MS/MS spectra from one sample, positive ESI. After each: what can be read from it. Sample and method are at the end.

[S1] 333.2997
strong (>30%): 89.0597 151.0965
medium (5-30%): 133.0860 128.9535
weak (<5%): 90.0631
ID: Likely 2-[2-(2-tridecoxyethoxy)ethoxy]ethanol, CCCCCCCCCCCCCOCCOCCOCCO or a close isomer (C19H40O4, [M+H]+). Class: Organooxygen compounds. (p = 0.70). Elutes at 379 s.
Ranked candidates for C19H40O4 [M+H]+: 2-[2-(2-tridecoxyethoxy)ethoxy]ethanol, CCCCCCCCCCCCCOCCOCCOCCO, p=70%; something else, p=30%
Peak formulas, by exact mass: 151.0965 C6H15O4+

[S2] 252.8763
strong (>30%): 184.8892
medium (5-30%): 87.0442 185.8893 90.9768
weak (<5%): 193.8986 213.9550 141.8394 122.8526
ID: Likely inorganic or metal-containing ion. A better scan would help confirm this. (p = 0.78). Elutes at 379 s.

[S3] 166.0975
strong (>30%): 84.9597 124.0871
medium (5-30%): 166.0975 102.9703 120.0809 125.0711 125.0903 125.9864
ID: C8H12N3O+; most likely C8H11N3O as [M+H]+. No structure assigned. Much of the strong signal is not assigned to this ion. Elutes at 379 s.

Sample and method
Source: Homo sapiens
Acquired on: Q Exactive
Study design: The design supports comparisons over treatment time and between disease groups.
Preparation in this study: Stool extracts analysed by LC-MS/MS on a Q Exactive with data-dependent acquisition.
Time: week 2
Material: feces
Clinical group: inflammatory bowel disease
Project: Untargeted Metabolomics Samples UCSD
Keywords: untargeted metabolomics, LCMS
